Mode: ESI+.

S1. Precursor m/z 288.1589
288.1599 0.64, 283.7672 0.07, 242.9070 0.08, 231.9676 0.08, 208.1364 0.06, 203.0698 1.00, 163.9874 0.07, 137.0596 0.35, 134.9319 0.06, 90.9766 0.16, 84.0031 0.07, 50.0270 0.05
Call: The ion is C17H22NO3+. Class: Phenols. This scan alone may not settle the call. (p = 0.97). Observed at 3.8 min.
Assigned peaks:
- m/z 288.1599 C17H22NO3+ (precursor)
- m/z 203.0698 C12H11O3+ loss of C5H11N
- m/z 137.0596 C8H9O2+ loss of C9H13NO

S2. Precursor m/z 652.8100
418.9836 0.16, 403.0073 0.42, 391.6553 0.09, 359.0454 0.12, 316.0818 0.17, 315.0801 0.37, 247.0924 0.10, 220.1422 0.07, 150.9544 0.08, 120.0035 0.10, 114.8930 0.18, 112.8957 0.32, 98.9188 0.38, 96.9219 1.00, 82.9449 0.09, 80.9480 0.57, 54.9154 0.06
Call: Reads as inorganic or metal-containing ion. (p = 0.80). Observed at 0.3 min.

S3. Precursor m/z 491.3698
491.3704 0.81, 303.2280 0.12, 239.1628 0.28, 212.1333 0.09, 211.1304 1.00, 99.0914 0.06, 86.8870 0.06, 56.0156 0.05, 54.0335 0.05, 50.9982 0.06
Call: Formula candidates: C26H47N6O3+ 0.12. Fragments with one fitting formula: 99.0914 C5H11N2+, 54.0335 C3H4N+. Observed at 8.5 min.

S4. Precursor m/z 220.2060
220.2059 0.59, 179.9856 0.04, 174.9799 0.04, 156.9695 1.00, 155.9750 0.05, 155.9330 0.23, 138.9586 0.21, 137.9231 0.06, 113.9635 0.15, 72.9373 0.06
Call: Reads as inorganic or metal-containing ion. (p = 0.80). Observed at 8.7 min.

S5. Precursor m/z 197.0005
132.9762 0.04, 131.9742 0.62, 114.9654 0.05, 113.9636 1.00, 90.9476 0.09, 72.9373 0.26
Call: Reads as inorganic or metal-containing ion. (p = 0.80). Observed at 12.1 min.

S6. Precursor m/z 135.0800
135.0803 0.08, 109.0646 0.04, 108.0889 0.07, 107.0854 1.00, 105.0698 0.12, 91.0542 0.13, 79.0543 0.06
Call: C9H11O+; most likely C9H10O as [M+H]+. No structure assigned. (p = 0.88). Observed at 5.5 min.
Assigned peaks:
- m/z 135.0803 C9H11O+ (precursor)
- m/z 109.0646 C7H9O+ loss of C2H2
- m/z 107.0854 C8H11+ loss of CO
- m/z 105.0698 C8H9+ loss of CH2O
- m/z 91.0542 C7H7+ loss of C2H4O
- m/z 79.0543 C6H7+ loss of C3H4O
Chance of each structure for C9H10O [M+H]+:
- 3,4-Dimethylbenzaldehyde, Cc1ccc(C=O)cc1C (15%)
- 2,4-Dimethylbenzaldehyde, Cc1ccc(C=O)c(C)c1 (7%)
- 3,5-Dimethylbenzaldehyde, Cc1cc(C)cc(C=O)c1 (4%)
- not listed (74%)

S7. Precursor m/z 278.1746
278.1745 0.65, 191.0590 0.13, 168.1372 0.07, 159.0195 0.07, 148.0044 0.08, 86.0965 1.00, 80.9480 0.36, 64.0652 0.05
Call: Best ion formula, uncertain: C16H24NO3+. This scan alone may not settle the call. (p = 0.82). Observed at 3.6 min.
Assigned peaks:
- m/z 278.1745 C16H24NO3+ (precursor)
- m/z 168.1372 C10H18NO+ loss of C6H6O2
- m/z 86.0965 C5H12N+ loss of C11H12O3

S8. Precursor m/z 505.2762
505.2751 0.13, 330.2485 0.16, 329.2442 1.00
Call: Best ion formula, uncertain: C26H42NaO8+. (p = 0.82). Observed at 5.3 min.
Assigned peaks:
- m/z 505.2751 C26H42NaO8+ (precursor)
- m/z 329.2442 C20H34NaO2+ loss of C6H8O6

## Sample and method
Source: Homo sapiens
Acquired on: Q Exactive
Study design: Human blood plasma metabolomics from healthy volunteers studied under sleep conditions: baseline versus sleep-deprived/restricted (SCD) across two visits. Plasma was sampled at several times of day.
Clinical group: healthy baseline
Sampling clock time: 8:05
Material: blood plasma
Method: C18 positive mode Q Exactive
Time: Visit2
Extract: methanol-water (4:1)
Dataset: ONR Primary - Human-Plasma
Accession: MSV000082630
